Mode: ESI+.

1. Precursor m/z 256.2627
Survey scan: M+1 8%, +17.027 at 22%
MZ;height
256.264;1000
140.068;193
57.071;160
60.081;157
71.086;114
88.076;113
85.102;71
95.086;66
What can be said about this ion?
The ion is C16H34NO+. Retention time: 794 s. CE 30.
Annotated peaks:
  57.071 C4H9+
  60.081 C3H10N+
  71.086 C5H11+
  85.102 C6H13+
  88.076 C4H10NO+
  95.086 C7H11+
  256.264 C16H34NO+ precursor

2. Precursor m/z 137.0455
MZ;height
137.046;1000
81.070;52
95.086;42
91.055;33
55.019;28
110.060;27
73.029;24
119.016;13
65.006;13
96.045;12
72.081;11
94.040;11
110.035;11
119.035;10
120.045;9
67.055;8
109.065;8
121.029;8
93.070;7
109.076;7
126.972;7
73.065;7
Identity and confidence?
The ion is C5H5N4O+. Retention time: 794 s. CE 30.

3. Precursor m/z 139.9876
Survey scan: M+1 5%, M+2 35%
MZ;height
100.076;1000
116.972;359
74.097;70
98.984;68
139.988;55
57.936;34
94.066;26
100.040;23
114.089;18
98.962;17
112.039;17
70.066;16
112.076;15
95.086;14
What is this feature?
Unknown. Retention time: 795 s. CE 30.

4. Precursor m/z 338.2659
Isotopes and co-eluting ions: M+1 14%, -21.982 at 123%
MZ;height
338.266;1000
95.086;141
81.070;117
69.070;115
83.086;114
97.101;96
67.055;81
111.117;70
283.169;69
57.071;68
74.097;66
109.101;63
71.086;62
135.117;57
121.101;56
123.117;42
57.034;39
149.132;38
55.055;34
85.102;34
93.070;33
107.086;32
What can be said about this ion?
Tentative formulas, best first: C18H37NNaO3+ 0.15. Small ions: 135.117 C10H15+, 123.117 C9H15+, 121.101 C9H13+, 111.117 C8H15+, 109.101 C8H13+, 107.086 C8H11+, 97.101 C7H13+, 95.086 C7H11+, 93.070 C7H9+, 85.102 C6H13+, 83.086 C6H11+, 81.070 C6H9+, 74.097 C4H12N+, 71.086 C5H11+, 69.070 C5H9+, 67.055 C5H7+. Retention time: 798 s. CE 30.

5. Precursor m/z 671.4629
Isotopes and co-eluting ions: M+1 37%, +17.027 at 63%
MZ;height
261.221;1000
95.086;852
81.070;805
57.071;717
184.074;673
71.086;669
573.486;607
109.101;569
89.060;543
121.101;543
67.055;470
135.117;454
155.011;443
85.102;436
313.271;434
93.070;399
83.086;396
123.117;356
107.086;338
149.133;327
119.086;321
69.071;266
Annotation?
Tentative formulas, best first: C37H68O8P+ 0.79. The first would be C37H67O8P as [M+H]+. Under C37H68O8P+: assigned ions: 261.221 C18H29O+, 155.011 C3H8O5P+, 149.133 C11H17+, 135.117 C10H15+, 123.117 C9H15+, 121.101 C9H13+, 119.086 C9H11+, 109.101 C8H13+, 107.086 C8H11+, 95.086 C7H11+, 93.070 C7H9+, 85.102 C6H13+, 83.086 C6H11+, 81.070 C6H9+, 71.086 C5H11+, 69.071 C5H9+, 67.055 C5H7+, 57.071 C4H9+. Retention time: 798 s. CE 30.

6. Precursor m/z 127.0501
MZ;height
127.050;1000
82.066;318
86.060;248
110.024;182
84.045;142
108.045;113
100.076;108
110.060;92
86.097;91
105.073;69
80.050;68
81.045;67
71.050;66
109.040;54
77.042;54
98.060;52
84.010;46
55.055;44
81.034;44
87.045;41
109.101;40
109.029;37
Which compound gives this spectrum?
Ion C5H7N2O2+, likely [M+H]+ of C5H6N2O2; structure open. Retention time: 794 s. CE 30.

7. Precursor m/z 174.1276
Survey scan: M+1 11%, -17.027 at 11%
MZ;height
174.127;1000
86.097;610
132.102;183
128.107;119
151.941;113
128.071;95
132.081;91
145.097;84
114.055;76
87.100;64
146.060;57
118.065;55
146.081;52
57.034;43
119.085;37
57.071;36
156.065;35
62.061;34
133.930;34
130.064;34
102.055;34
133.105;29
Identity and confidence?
Tentative composition C12H16N+. Retention time: 797 s. CE 30.

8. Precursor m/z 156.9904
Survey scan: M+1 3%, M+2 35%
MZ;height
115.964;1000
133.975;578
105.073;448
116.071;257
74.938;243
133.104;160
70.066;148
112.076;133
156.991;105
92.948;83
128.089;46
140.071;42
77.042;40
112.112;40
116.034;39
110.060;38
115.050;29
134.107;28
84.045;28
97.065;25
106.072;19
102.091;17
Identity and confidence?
Likely inorganic or metal-containing ion. A better scan would help confirm this. Retention time: 798 s. CE 30.

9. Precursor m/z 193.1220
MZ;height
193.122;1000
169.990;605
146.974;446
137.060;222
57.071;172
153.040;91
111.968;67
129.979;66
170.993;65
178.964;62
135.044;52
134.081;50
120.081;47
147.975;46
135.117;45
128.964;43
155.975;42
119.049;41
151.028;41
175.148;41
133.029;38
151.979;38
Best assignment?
Ion C12H17O2+, likely [M+H]+ of C12H16O2; structure open. The spectrum may be mixed. Retention time: 798 s. CE 30.

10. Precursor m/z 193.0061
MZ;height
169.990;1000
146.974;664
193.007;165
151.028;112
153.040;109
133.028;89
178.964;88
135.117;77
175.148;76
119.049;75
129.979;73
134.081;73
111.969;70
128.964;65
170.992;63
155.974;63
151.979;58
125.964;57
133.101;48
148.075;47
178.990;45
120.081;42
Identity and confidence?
Likely metal adduct ion. The spectrum may be mixed. Retention time: 794 s. CE 30.

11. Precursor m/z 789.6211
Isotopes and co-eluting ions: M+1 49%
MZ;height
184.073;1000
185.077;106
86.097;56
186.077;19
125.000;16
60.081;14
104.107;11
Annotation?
Probably PC 36:1, C44H86NO8P, as [M+H]+. What was isolated is the M+1 isotope of that ion. Retention time: 797 s. CE 30.

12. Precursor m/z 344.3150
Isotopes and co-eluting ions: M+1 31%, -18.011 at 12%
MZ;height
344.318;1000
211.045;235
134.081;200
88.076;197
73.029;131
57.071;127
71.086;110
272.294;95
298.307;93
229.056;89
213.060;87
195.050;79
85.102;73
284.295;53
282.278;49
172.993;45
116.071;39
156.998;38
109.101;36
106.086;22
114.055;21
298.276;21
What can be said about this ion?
The ion is C20H42NO3+. Retention time: 795 s. CE 30.
Annotated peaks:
  57.071 C4H9+
  71.086 C5H11+
  73.029 C3H5O2+
  85.102 C6H13+
  88.076 C4H10NO+
  106.086 C4H12NO2+
  109.101 C8H13+
  114.055 C5H8NO2+
  116.071 C5H10NO2+
  134.081 C5H12NO3+
  284.295 C18H38NO+ loss of C2H4O2
  344.318 C20H42NO3+ precursor

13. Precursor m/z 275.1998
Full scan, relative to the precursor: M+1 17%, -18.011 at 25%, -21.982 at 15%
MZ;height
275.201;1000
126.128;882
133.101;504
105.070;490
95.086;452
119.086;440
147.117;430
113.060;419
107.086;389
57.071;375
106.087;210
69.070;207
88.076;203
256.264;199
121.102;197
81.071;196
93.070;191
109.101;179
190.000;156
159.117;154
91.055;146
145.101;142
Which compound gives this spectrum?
The ion is C18H27O2+. Retention time: 797 s. CE 30.
Annotated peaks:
  57.071 C4H9+
  69.070 C5H9+
  81.071 C6H9+
  91.055 C7H7+
  93.070 C7H9+
  95.086 C7H11+
  105.070 C8H9+
  107.086 C8H11+
  109.101 C8H13+
  113.060 C6H9O2+
  119.086 C9H11+
  121.102 C9H13+
  133.101 C10H13+
  145.101 C11H13+
  147.117 C11H15+
  159.117 C12H15+
  275.201 C18H27O2+ precursor

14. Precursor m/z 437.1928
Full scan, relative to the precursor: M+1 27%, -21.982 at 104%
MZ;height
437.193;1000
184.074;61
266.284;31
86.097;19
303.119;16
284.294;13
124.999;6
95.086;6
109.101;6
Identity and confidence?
Small ions: 109.101 C8H13+, 95.086 C7H11+, 86.097 C5H12N+. Retention time: 796 s. CE 30.

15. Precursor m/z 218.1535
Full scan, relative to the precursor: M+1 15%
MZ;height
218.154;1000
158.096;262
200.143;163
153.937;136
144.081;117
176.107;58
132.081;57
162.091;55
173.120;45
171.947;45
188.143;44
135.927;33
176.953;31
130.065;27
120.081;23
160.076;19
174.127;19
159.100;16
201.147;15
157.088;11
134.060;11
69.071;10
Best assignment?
Ion C14H20NO+, likely [M+H]+ of C14H19NO; structure open. Retention time: 798 s. CE 30.
Annotated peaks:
  120.081 C8H10N+ loss of C6H10O
  130.065 C9H8N+ loss of C5H12O
  132.081 C9H10N+ loss of C5H10O
  134.060 C8H8NO+ loss of C6H12
  144.081 C10H10N+ loss of C4H10O
  158.096 C11H12N+ loss of C3H8O
  160.076 C10H10NO+ loss of C4H10
  162.091 C10H12NO+ loss of C4H8
  173.120 C12H15N+•
  174.127 C12H16N+ loss of C2H4O
  176.107 C11H14NO+ loss of C3H6
  188.143 C13H18N+ loss of CH2O
  200.143 C14H18N+ loss of H2O
  218.154 C14H20NO+ precursor

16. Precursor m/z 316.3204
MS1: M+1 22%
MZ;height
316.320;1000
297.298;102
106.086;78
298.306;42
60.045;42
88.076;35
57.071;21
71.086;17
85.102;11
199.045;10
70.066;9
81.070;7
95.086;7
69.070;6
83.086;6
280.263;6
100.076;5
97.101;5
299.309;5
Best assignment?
The ion is C19H42NO2+. Retention time: 798 s. CE 30.
Annotated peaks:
  57.071 C4H9+
  69.070 C5H9+
  71.086 C5H11+
  81.070 C6H9+
  83.086 C6H11+
  85.102 C6H13+
  95.086 C7H11+
  97.101 C7H13+
  316.320 C19H42NO2+ precursor

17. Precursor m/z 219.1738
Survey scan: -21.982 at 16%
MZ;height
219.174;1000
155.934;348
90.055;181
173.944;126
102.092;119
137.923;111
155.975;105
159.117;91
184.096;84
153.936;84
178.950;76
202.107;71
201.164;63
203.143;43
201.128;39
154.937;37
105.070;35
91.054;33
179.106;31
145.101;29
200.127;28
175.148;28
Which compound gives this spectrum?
Tentative composition C15H23O+. A better scan would help confirm this. Retention time: 796 s. CE 30.

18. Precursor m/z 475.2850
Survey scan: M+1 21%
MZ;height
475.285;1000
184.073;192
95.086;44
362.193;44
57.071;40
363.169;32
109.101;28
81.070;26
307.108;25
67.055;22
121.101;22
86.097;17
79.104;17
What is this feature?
Small ions: 121.101 C9H13+, 109.101 C8H13+, 95.086 C7H11+, 81.070 C6H9+, 67.055 C5H7+. Retention time: 799 s. CE 30.

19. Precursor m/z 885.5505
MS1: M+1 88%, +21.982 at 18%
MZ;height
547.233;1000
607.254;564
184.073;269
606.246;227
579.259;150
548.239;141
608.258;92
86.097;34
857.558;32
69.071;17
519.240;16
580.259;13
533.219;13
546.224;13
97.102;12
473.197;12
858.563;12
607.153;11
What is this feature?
[M+H]+ of C55H72N4O6; a weak lead is Pheophytin-b, C=Cc1c(C)c2cc3nc(c4c5[nH]c(cc6nc(cc1[nH]2)C(C=O)=C6CC)c(C)c5C(=O)C4C(=O)OC)C(CCC(=O)OCC=C(C)CCCC(C)CCCC(C)CCCC(C)C)C3C or something close to it. Retention time: 795 s. CE 30.
Possible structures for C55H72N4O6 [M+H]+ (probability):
  Pheophytin-b, C=Cc1c(C)c2cc3nc(c4c5[nH]c(cc6nc(cc1[nH]2)C(C=O)=C6CC)c(C)c5C(=O)C4C(=O)OC)C(CCC(=O)OCC=C(C)CCCC(C)CCCC(C)CCCC(C)C)C3C: 64%
  not listed: 36%
Annotated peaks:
  184.073 C9H12O4+•
  547.233 C33H31N4O4+
  606.246 C35H34N4O6+•
  607.254 C35H35N4O6+

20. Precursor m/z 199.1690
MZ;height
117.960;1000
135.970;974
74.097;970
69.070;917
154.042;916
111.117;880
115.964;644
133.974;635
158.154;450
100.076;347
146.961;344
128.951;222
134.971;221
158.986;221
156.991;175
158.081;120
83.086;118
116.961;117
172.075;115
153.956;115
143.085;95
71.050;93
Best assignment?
Tentative composition C12H23O2+. Much of the strong signal is not assigned to this ion. The spectrum may be mixed. Retention time: 794 s. CE 30.

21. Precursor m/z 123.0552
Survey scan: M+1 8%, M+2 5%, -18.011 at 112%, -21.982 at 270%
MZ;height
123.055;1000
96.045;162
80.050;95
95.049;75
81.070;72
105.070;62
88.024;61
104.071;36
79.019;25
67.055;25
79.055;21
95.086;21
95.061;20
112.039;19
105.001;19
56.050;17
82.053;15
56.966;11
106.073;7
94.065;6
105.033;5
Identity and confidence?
Tentatively Nicotinamide, NC(=O)c1cccnc1 (C6H6N2O, [M+H]+). Retention time: 795 s. CE 30.

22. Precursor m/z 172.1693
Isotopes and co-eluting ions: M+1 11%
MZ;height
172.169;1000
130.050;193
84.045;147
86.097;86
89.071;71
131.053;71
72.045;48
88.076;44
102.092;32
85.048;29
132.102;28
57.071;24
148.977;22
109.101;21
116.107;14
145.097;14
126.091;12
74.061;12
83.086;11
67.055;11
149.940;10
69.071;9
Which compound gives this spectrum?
Ion C10H22NO+, likely [M+H]+ of C10H21NO; structure open. Retention time: 793 s. CE 30.

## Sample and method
Source: Mus musculus
Instrument: Thermo Q Exactive Orbitrap
This injection: time: day 21 after surgery; treatment: sham surgery; strain: C57BL/6; method: positive mode; material: kidney
Data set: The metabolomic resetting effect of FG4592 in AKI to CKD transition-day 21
